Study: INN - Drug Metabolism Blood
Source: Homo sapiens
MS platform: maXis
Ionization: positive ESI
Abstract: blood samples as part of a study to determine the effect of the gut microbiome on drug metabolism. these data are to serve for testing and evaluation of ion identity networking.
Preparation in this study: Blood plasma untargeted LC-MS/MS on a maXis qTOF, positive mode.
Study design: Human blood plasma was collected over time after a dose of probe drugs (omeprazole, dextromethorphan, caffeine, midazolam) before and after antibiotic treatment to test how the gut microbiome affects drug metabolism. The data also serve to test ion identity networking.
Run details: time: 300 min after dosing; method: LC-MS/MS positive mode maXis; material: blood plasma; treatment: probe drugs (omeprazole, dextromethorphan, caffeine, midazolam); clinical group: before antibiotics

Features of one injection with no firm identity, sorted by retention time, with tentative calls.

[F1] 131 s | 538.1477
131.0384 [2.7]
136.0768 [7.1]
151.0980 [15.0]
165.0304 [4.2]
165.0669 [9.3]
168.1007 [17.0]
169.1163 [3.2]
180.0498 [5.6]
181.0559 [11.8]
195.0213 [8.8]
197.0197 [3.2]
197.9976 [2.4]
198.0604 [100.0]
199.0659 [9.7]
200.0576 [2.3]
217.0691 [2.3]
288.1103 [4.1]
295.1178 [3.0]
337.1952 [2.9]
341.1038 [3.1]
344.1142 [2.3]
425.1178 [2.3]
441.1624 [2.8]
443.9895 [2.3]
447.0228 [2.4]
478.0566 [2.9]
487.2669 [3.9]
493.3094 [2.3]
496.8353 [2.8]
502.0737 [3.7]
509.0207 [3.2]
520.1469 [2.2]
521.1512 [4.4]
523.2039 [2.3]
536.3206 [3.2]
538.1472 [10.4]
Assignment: Best ion formula, uncertain: C23H28N3O10S+. Confidence 0.58.
Peak formulas, by exact mass: 198.0604 C5H12NO7+; 195.0213 C8H7N2O2S+; 181.0559 C9H11NOS+•; 180.0498 C5H10NO6+; 168.1007 C9H14NO2+; 165.0304 C7H5N2O3+; 151.0980 C9H13NO+•

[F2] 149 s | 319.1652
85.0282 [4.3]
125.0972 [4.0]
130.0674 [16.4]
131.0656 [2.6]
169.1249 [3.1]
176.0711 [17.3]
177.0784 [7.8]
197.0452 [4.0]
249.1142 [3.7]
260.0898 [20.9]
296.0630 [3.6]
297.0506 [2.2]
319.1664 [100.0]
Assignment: Ion C17H23N2O4+, likely [M+H]+ of C17H22N2O4; structure open. Confidence 0.72.
Structure candidates for C17H22N2O4 [M+H]+, most likely first: C[N+](C)(C)CC(CC(=O)[O-])OC(=O)Cc1c[nH]c2ccccc12 (0.49); other (0.51)
Peak formulas, by exact mass: 319.1664 precursor; 260.0898 C14H14NO4+; 249.1142 C17H15NO+•; 177.0784 C10H11NO2+•; 176.0711 C10H10NO2+; 85.0282 C4H5O2+

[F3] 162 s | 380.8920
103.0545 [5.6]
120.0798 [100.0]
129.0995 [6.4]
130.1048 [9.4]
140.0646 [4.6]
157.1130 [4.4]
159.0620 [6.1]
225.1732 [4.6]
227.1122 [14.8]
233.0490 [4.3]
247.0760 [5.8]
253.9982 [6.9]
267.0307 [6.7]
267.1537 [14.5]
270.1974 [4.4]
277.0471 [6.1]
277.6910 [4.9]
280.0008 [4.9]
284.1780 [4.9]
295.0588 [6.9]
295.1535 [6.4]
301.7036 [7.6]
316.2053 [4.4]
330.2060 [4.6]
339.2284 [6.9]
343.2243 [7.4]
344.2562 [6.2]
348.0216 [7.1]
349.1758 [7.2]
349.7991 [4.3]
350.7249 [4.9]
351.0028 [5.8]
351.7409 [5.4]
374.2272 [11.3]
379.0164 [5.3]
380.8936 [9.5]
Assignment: Low-mass fragments fit 120.0798 C8H10N+, 103.0545 C8H7+. Commonly read as 120.0798 (phenylalanine immonium), though other structures fit.

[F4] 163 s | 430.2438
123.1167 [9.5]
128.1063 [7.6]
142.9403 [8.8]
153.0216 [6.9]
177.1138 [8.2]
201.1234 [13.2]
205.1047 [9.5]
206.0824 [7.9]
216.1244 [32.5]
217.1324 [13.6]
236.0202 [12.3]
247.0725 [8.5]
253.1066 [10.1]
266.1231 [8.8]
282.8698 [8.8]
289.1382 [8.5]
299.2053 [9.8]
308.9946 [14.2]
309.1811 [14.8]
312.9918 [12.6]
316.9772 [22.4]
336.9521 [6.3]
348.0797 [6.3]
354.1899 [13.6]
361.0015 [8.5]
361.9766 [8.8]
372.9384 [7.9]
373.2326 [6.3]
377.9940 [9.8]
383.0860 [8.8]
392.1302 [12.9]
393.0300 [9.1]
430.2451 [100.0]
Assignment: Best ion formula, uncertain: C21H36NO8+. This scan alone may not settle the call.

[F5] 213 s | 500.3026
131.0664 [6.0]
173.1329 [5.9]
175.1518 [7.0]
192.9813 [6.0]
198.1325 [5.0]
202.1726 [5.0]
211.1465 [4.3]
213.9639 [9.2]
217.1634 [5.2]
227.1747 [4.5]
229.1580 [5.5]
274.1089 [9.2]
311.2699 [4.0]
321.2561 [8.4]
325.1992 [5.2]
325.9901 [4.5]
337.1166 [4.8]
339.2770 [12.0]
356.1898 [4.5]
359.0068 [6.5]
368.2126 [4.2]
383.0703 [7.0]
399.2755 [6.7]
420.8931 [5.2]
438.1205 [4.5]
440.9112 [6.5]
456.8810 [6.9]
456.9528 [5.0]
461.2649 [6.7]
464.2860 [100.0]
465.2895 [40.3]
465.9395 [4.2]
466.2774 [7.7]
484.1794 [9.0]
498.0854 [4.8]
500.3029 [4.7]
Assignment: Best ion formula, uncertain: C29H42NO6+.

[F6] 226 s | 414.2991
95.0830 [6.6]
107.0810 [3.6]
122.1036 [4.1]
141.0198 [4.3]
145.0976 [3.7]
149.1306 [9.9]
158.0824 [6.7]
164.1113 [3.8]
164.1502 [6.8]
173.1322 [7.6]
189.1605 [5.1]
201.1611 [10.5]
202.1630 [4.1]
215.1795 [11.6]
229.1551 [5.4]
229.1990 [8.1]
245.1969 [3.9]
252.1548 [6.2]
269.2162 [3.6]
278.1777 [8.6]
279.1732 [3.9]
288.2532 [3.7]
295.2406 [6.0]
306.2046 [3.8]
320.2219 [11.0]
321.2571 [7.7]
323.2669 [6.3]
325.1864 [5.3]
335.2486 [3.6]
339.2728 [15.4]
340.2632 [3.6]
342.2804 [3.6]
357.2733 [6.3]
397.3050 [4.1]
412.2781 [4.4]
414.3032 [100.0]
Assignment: Low-mass fragments fit 173.1322 C13H17+, 107.0810 C3H11N2O2+.

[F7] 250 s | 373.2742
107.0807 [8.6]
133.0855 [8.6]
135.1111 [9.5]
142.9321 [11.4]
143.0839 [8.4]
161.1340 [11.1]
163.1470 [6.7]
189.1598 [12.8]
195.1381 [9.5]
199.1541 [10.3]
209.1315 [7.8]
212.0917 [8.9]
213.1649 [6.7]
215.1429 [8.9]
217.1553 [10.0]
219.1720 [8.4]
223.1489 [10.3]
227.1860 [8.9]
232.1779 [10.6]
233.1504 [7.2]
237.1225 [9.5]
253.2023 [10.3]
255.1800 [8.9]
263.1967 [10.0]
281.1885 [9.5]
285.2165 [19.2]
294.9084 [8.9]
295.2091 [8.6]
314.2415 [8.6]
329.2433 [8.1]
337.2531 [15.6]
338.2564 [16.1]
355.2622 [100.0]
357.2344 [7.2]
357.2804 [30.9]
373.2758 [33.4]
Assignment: Composition C24H37O3+; not identified further.

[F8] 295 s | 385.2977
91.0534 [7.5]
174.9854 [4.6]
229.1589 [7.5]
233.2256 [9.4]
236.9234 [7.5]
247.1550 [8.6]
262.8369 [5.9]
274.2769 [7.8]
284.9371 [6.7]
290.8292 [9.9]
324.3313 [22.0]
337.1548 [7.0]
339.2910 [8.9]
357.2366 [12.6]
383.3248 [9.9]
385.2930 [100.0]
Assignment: Neutral losses: CH2O2 to 339.2910. Low-mass fragments fit 91.0534 C7H7+. Commonly read as 91.0534 (benzyl or tropylium), though other structures fit.
